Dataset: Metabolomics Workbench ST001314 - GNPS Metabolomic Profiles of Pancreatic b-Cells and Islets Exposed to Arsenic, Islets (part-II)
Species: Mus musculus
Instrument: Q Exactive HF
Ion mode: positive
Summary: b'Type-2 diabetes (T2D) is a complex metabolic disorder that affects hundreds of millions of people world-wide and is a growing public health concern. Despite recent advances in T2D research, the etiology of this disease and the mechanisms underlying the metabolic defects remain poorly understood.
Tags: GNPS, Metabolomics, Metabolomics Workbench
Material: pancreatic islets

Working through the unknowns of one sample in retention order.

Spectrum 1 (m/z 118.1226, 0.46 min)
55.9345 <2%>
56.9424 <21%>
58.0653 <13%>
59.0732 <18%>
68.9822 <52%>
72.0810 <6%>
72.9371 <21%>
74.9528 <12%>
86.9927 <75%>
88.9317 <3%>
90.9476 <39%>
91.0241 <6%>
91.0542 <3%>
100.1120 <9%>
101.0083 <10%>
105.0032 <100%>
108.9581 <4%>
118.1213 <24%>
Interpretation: The ion is C6H16NO+. This ion alone may not settle the call.

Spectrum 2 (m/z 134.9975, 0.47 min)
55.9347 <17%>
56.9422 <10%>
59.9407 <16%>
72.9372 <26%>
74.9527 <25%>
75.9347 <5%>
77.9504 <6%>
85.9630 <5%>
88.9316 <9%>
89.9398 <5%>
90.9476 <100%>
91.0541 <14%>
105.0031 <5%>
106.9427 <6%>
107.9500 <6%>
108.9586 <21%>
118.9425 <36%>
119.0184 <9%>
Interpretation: Likely inorganic or metal-containing ion. Estimated probability 0.80.

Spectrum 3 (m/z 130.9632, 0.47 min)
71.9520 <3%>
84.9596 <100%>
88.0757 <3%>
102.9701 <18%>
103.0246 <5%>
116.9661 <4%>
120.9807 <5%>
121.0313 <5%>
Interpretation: Likely inorganic or metal-containing ion. Estimated probability 0.80.

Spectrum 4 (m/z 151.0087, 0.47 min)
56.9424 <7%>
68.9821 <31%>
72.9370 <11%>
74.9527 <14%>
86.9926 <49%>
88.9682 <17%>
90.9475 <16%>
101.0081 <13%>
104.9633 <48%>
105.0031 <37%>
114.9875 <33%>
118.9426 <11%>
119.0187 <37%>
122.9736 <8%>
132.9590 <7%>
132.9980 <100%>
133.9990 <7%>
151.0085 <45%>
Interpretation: Probably not a sample metabolite as such: magnesium adduct ion, MgC2H7O6+. Estimated probability 0.72.

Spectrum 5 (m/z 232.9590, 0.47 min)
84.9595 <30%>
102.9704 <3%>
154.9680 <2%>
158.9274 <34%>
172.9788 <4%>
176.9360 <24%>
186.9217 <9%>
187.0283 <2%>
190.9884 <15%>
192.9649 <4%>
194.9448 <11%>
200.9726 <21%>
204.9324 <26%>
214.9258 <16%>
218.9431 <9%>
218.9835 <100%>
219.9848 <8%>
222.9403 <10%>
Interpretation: Likely inorganic or metal-containing ion. Estimated probability 0.80.

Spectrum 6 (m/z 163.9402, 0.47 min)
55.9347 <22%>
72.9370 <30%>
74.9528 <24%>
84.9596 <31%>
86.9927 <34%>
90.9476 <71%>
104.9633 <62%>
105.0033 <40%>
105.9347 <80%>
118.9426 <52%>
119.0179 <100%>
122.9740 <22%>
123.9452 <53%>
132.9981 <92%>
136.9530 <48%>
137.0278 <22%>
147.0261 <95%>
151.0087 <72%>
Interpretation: Likely inorganic or metal-containing ion. Estimated probability 0.80.

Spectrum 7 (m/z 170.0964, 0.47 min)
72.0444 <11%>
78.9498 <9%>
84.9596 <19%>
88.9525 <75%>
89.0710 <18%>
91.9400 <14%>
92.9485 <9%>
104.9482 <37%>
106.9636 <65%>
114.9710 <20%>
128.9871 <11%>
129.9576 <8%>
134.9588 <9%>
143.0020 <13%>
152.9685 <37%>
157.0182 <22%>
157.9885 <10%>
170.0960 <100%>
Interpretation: Tentative composition C12H12N+. Much of the strong signal is not assigned to this ion.

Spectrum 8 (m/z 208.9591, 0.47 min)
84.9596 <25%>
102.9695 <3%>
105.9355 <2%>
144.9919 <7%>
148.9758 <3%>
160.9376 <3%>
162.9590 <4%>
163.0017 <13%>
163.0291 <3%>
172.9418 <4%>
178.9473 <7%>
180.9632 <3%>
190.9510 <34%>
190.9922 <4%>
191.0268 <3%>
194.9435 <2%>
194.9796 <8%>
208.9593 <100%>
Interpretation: Likely inorganic or metal-containing ion. Estimated probability 0.80.
